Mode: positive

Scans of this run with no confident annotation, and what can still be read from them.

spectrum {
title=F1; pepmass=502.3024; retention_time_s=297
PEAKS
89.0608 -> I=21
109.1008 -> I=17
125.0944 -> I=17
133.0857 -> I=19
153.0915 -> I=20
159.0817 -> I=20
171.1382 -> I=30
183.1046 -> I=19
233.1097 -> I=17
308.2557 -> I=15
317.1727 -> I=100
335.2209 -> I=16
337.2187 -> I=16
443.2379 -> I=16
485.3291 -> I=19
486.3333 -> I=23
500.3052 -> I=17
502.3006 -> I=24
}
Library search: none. Formula: undetermined. Low-mass fragments fit 133.0857 C6H13O3+, 109.1008 C8H13+. Possible markers: 133.0857 (polyethylene glycol unit).

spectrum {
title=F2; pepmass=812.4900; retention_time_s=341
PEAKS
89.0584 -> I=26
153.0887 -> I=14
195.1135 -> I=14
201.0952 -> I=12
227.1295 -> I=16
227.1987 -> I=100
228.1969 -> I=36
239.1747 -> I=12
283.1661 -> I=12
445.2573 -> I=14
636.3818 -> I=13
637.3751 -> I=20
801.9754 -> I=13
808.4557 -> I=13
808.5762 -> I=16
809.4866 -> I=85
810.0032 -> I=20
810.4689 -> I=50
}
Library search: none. Formula: undetermined.

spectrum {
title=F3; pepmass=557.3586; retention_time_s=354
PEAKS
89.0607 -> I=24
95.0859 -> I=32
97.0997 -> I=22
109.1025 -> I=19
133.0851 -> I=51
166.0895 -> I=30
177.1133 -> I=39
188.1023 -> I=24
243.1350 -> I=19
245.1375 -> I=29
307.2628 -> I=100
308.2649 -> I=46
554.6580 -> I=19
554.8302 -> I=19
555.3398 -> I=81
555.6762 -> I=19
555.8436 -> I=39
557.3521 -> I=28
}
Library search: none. Formula: undetermined. Low-mass fragments fit 133.0851 C6H13O3+. Possible markers: 133.0851 (polyethylene glycol unit).

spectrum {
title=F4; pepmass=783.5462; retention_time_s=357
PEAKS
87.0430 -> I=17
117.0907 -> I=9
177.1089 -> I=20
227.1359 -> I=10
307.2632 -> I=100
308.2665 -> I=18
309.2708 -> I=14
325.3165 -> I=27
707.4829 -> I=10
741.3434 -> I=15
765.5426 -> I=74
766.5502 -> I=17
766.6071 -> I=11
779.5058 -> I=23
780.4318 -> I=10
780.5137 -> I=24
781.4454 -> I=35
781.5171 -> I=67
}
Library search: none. Formula: undetermined. Low-mass fragments fit 117.0907 C6H13O2+.

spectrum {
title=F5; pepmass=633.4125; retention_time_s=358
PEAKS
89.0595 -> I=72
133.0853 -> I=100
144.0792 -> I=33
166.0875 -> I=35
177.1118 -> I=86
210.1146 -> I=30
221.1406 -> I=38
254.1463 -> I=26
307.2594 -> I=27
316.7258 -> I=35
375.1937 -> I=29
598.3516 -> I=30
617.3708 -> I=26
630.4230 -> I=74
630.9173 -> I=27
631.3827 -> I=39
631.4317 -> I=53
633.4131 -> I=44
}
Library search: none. Formula: undetermined. Low-mass fragments fit 133.0853 C6H13O3+, 89.0595 C4H9O2+. Possible markers: 133.0853 (polyethylene glycol unit), 89.0595 (polyethylene glycol unit).

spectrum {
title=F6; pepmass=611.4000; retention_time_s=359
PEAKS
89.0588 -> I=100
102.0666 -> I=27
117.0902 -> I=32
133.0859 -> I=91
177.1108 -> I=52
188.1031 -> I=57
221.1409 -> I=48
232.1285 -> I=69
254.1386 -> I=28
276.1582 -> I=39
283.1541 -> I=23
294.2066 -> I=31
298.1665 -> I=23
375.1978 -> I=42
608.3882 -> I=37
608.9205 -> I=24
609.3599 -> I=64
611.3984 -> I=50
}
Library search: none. Formula: undetermined. Low-mass fragments fit 133.0859 C6H13O3+, 117.0902 C6H13O2+, 89.0588 C4H9O2+. Possible markers: 133.0859 (polyethylene glycol unit), 89.0588 (polyethylene glycol unit).
